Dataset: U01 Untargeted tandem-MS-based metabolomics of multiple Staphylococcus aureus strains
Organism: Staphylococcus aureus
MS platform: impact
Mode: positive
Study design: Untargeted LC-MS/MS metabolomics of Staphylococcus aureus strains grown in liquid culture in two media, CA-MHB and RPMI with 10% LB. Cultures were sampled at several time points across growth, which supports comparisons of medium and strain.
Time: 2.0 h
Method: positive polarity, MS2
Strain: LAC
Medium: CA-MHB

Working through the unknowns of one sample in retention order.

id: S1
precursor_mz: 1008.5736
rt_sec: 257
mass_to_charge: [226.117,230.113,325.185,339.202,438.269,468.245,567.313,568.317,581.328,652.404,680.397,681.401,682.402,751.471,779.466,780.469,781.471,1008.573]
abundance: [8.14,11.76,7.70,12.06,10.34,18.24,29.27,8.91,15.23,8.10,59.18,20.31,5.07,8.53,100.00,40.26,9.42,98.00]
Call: Tentatively CCC(C)C(NC(=O)C(CCC(=O)O)NC(=O)C(CC(C)C)NC(=O)C(CCC(N)=O)NC(=O)C1CCCN1C(=O)C(N)C(C)C)C(=O)NC(C(=O)N1CCCC1C(=O)NC(CC(N)=O)C(=O)O)C(C)C or a related isomer (C46H77N11O14, [M+H]+).
Candidates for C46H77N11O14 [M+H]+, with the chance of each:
  CCC(C)C(NC(=O)C(CCC(=O)O)NC(=O)C(CC(C)C)NC(=O)C(CCC(N)=O)NC(=O)C1CCCN1C(=O)C(N)C(C)C)C(=O)NC(C(=O)N1CCCC1C(=O)NC(CC(N)=O)C(=O)O)C(C)C (0.64)
  none of these (0.36)

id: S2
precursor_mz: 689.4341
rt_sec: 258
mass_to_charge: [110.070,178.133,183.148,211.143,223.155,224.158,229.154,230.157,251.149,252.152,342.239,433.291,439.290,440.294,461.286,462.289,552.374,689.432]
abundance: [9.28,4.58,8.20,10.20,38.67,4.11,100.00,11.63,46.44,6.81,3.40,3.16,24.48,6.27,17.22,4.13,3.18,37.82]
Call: Tentatively CC(C)CC(NC(=O)C1CCCN1C(=O)C(CC(C)C)NC(=O)C1CCCN1C(=O)C(CC(C)C)NC(=O)C(N)Cc1cnc[nH]1)C(=O)O or a related isomer (C34H56N8O7, [M+H]+).
Candidates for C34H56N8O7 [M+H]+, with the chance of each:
  CC(C)CC(NC(=O)C1CCCN1C(=O)C(CC(C)C)NC(=O)C1CCCN1C(=O)C(CC(C)C)NC(=O)C(N)Cc1cnc[nH]1)C(=O)O (0.31)
  CC(C)CC(N)C(=O)NC(Cc1cnc[nH]1)C(=O)NC(CC(C)C)C(=O)N1CCCC1C(=O)NC(CC(C)C)C(=O)N1CCCC1C(=O)O (0.04)
  none of these (0.65)

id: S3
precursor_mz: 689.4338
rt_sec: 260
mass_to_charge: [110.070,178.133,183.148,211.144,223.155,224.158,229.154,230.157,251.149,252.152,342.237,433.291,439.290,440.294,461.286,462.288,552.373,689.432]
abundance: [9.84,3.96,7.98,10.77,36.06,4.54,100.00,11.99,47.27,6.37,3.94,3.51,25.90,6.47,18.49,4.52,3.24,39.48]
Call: Tentatively CC(C)CC(NC(=O)C1CCCN1C(=O)C(CC(C)C)NC(=O)C1CCCN1C(=O)C(CC(C)C)NC(=O)C(N)Cc1cnc[nH]1)C(=O)O or a related isomer (C34H56N8O7, [M+H]+).
Candidates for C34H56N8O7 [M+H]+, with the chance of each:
  CC(C)CC(NC(=O)C1CCCN1C(=O)C(CC(C)C)NC(=O)C1CCCN1C(=O)C(CC(C)C)NC(=O)C(N)Cc1cnc[nH]1)C(=O)O (0.31)
  CC(C)CC(N)C(=O)NC(Cc1cnc[nH]1)C(=O)NC(CC(C)C)C(=O)N1CCCC1C(=O)NC(CC(C)C)C(=O)N1CCCC1C(=O)O (0.04)
  none of these (0.65)

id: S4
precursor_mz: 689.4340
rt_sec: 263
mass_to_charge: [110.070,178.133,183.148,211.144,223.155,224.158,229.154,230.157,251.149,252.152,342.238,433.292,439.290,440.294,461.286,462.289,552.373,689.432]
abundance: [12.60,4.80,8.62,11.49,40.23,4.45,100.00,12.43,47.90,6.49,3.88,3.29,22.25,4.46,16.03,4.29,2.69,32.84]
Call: Tentatively CC(C)CC(NC(=O)C1CCCN1C(=O)C(CC(C)C)NC(=O)C1CCCN1C(=O)C(CC(C)C)NC(=O)C(N)Cc1cnc[nH]1)C(=O)O or a related isomer (C34H56N8O7, [M+H]+).
Candidates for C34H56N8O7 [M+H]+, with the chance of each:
  CC(C)CC(NC(=O)C1CCCN1C(=O)C(CC(C)C)NC(=O)C1CCCN1C(=O)C(CC(C)C)NC(=O)C(N)Cc1cnc[nH]1)C(=O)O (0.31)
  CC(C)CC(N)C(=O)NC(Cc1cnc[nH]1)C(=O)NC(CC(C)C)C(=O)N1CCCC1C(=O)NC(CC(C)C)C(=O)N1CCCC1C(=O)O (0.04)
  none of these (0.65)

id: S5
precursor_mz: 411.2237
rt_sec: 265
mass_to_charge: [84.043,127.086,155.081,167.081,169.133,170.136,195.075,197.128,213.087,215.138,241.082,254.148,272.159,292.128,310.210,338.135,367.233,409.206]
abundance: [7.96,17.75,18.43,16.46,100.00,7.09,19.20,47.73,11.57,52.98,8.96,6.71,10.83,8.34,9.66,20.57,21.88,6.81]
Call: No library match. Candidate ion formulas, none certain: C19H31N4O6+ (score 0.09, explains 97%). Neutral losses: CO2 to 367.233.

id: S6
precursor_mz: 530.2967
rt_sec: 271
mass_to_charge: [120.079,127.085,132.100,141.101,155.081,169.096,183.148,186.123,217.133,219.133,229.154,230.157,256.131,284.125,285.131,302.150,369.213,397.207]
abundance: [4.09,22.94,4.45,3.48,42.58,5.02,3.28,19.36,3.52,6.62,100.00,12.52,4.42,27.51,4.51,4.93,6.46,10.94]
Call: Tentatively CCC(C)C(NC(=O)C1CCCN1C(=O)C(Cc1ccccc1)NC(=O)C1CCCN1C(=O)CN)C(=O)O or a related isomer (C27H39N5O6, [M+H]+).
Candidates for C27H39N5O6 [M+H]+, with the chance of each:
  CCC(C)C(NC(=O)C1CCCN1C(=O)C(Cc1ccccc1)NC(=O)C1CCCN1C(=O)CN)C(=O)O (0.29)
  CC(C)CC(NC(=O)C1CCCN1C(=O)C(Cc1ccccc1)NC(=O)C1CCCN1C(=O)CN)C(=O)O (0.17)
  none of these (0.54)

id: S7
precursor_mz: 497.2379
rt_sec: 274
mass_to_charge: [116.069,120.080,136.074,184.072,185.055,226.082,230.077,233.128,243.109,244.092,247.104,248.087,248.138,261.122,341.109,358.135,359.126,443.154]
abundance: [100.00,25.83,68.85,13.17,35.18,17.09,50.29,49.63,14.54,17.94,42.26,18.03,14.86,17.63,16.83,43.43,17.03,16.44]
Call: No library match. No confident formula. Fragments with one fitting formula: 116.069 C5H10NO2+.

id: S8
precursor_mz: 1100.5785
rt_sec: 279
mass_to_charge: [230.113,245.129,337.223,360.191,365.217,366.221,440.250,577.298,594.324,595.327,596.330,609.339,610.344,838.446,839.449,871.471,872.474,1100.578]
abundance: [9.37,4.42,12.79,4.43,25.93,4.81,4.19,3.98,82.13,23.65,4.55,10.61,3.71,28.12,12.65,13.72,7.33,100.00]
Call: The ion is C55H78N11O13+.

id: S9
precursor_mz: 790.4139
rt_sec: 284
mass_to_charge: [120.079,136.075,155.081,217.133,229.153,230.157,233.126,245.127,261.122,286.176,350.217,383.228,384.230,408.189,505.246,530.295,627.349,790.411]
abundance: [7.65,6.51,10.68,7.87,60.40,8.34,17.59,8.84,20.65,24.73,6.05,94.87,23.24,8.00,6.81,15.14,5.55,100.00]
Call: [M+H]+ of C41H55N7O9; probably CCC(C)C(NC(=O)C1CCCN1C(=O)CNC(=O)C1CCCN1C(=O)C(Cc1ccccc1)NC(=O)C1CCCN1C(=O)C(N)Cc1ccc(O)cc1)C(=O)O or a near isomer.
Candidates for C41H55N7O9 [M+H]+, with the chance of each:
  CCC(C)C(NC(=O)C1CCCN1C(=O)CNC(=O)C1CCCN1C(=O)C(Cc1ccccc1)NC(=O)C1CCCN1C(=O)C(N)Cc1ccc(O)cc1)C(=O)O (0.71)
  none of these (0.29)

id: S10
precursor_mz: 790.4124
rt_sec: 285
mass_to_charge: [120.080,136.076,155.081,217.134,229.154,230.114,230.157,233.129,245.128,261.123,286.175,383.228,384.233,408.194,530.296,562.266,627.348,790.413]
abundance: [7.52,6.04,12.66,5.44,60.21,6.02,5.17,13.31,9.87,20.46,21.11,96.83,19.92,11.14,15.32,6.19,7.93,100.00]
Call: [M+H]+ of C41H55N7O9; probably CCC(C)C(NC(=O)C1CCCN1C(=O)CNC(=O)C1CCCN1C(=O)C(Cc1ccccc1)NC(=O)C1CCCN1C(=O)C(N)Cc1ccc(O)cc1)C(=O)O or a near isomer.
Candidates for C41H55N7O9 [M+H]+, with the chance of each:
  CCC(C)C(NC(=O)C1CCCN1C(=O)CNC(=O)C1CCCN1C(=O)C(Cc1ccccc1)NC(=O)C1CCCN1C(=O)C(N)Cc1ccc(O)cc1)C(=O)O (0.71)
  none of these (0.29)

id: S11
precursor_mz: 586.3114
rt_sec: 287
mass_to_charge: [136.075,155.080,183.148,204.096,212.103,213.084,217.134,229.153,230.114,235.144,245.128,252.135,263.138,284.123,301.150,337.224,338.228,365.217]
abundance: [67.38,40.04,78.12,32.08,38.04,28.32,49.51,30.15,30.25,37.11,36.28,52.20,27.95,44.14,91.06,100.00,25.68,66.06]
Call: Tentative composition C26H44N5O10+. This spectrum alone may not be enough to confirm it.

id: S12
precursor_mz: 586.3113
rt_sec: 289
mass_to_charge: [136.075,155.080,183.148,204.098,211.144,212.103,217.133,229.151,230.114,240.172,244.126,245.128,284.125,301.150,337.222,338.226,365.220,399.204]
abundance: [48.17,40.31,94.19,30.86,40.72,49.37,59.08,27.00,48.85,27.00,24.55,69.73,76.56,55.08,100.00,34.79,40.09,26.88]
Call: Tentative composition C26H44N5O10+. This spectrum alone may not be enough to confirm it.

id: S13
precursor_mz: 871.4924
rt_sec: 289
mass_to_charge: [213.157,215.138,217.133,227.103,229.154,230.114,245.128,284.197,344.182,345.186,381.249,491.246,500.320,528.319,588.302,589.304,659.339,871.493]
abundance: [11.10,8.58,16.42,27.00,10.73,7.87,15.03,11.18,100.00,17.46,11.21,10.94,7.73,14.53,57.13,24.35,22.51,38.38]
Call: C43H67N8O11+; most likely C43H66N8O11 as [M+H]+. No structure assigned.

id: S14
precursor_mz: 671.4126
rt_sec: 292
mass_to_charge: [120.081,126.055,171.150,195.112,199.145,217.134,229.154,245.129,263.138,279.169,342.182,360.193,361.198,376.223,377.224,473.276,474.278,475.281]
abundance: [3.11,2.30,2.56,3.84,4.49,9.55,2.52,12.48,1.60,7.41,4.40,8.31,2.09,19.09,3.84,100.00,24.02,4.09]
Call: Tentatively CC(C)CC(NC(=O)C(Cc1ccccc1)NC(=O)C1CCCN1C(=O)C1CCCN1C(=O)C(NC(=O)C(N)C(C)C)C(C)C)C(=O)O or a related isomer (C35H54N6O7, [M+H]+).
Candidates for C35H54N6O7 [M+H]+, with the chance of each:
  CC(C)CC(NC(=O)C(Cc1ccccc1)NC(=O)C1CCCN1C(=O)C1CCCN1C(=O)C(NC(=O)C(N)C(C)C)C(C)C)C(=O)O (0.58)
  CCC(C)C(NC(=O)C(Cc1ccccc1)NC(=O)C1CCCN1C(=O)C1CCCN1C(=O)C(NC(=O)C(N)C(C)C)C(C)C)C(=O)O (in silico) (0.05)
  none of these (0.37)

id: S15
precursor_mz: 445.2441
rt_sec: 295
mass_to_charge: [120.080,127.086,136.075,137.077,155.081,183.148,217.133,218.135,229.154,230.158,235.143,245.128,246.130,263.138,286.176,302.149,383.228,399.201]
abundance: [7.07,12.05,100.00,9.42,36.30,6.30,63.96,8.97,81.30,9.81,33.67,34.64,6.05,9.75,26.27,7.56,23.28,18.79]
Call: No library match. No confident formula. Neutral losses: C2H6O to 399.201. Fragments with one fitting formula: 120.080 C8H10N+.

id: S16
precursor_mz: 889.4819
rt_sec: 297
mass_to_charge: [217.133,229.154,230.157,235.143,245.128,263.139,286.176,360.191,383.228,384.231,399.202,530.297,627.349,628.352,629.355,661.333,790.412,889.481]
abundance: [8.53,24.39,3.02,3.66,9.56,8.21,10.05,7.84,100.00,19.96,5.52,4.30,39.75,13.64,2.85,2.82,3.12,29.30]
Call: Tentatively CCC(C)C(NC(=O)C1CCCN1C(=O)CNC(=O)C1CCCN1C(=O)C(Cc1ccccc1)NC(=O)C1CCCN1C(=O)C(Cc1ccc(O)cc1)NC(=O)C(N)C(C)C)C(=O)O or a related isomer (C46H64N8O10, [M+H]+).
Candidates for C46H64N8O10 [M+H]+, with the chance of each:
  CCC(C)C(NC(=O)C1CCCN1C(=O)CNC(=O)C1CCCN1C(=O)C(Cc1ccccc1)NC(=O)C1CCCN1C(=O)C(Cc1ccc(O)cc1)NC(=O)C(N)C(C)C)C(=O)O (0.38)
  none of these (0.62)

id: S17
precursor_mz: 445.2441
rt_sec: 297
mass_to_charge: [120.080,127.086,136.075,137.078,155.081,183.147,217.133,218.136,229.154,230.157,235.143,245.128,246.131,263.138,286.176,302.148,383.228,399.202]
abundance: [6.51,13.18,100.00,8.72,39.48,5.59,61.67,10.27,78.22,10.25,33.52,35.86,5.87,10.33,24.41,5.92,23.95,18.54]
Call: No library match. Candidate ion formulas, none certain: C23H33N4O5+ (score 0.12, explains 96%). Neutral losses: C2H6O to 399.202.

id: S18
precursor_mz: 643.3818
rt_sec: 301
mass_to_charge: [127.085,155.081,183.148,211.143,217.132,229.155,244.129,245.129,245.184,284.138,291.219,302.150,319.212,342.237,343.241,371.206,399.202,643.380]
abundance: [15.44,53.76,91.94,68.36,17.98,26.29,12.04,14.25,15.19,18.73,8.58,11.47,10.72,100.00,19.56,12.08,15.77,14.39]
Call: Tentatively CCC(C)C(NC(=O)C1CCCN1C(=O)C(Cc1ccccc1)NC(=O)C1CCCN1C(=O)CN)C(=O)NC(CC(C)C)C(=O)O or a related isomer (C33H50N6O7, [M+H]+).
Candidates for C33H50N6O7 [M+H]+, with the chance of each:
  CCC(C)C(NC(=O)C(NC(=O)C1CCCN1C(=O)C(Cc1ccccc1)NC(=O)C1CCCN1C(=O)CN)C(C)CC)C(=O)O (0.09)
  CCC(C)C(NC(=O)C1CCCN1C(=O)C(Cc1ccccc1)NC(=O)C1CCCN1C(=O)CN)C(=O)NC(CC(C)C)C(=O)O (0.03)
  none of these (0.88)

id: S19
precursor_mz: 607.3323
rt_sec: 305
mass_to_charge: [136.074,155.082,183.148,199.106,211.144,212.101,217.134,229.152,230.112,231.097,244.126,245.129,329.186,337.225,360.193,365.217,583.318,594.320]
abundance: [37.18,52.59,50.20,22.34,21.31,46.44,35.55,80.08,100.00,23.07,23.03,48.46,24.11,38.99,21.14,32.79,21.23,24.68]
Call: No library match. No confident formula.

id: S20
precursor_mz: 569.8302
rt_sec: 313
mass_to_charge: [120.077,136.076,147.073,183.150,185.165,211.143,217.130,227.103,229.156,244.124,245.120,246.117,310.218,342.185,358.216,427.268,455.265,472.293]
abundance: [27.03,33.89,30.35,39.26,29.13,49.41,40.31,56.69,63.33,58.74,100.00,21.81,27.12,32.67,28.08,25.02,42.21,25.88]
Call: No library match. No confident formula.

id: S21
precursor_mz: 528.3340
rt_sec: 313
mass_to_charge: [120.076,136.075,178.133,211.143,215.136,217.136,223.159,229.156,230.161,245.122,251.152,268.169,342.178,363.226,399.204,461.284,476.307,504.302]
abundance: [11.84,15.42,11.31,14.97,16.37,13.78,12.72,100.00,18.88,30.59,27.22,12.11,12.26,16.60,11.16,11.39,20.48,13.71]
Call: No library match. No confident formula.

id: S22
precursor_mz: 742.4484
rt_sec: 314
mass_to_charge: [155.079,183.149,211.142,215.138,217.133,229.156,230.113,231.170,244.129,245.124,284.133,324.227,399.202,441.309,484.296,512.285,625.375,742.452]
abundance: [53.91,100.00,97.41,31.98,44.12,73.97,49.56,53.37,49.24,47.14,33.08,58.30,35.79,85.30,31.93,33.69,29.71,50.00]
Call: Tentatively CCC(C)C(NC(=O)C(NC(=O)C1CCCN1C(=O)C(Cc1ccccc1)NC(=O)C1CCCN1C(=O)CN)C(C)CC)C(=O)NC(C(=O)O)C(C)C or a related isomer (C38H59N7O8, [M+H]+).
Candidates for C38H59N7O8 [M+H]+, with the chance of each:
  CCC(C)C(NC(=O)C(NC(=O)C1CCCN1C(=O)C(Cc1ccccc1)NC(=O)C1CCCN1C(=O)CN)C(C)CC)C(=O)NC(C(=O)O)C(C)C (0.23)
  CCC(C)C(NC(=O)C1CCCN1C(=O)C(Cc1ccccc1)NC(=O)C1CCCN1C(=O)CN)C(=O)NC(CC(C)C)C(=O)NC(C(=O)O)C(C)C (0.16)
  none of these (0.61)

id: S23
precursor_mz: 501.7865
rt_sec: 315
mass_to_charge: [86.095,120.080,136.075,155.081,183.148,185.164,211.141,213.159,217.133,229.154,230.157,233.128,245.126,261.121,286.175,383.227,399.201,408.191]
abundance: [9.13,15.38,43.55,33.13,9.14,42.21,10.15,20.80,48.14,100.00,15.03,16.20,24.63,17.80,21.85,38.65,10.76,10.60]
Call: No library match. No confident formula. Fragments with one fitting formula: 120.080 C8H10N+, 86.095 C5H12N+. Commonly read as 120.080 (phenylalanine immonium), though other structures fit.

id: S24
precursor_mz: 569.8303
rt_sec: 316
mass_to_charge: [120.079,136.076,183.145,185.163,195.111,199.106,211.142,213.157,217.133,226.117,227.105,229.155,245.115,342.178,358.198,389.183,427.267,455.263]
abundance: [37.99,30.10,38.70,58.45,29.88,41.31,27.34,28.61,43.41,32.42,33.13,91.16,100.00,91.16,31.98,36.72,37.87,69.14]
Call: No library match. No confident formula.

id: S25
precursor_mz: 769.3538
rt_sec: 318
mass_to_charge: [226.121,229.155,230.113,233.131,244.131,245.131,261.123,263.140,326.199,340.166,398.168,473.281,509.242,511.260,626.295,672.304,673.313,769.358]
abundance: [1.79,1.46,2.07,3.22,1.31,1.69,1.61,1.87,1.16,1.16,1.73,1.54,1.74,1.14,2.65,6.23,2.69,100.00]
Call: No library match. No confident formula.
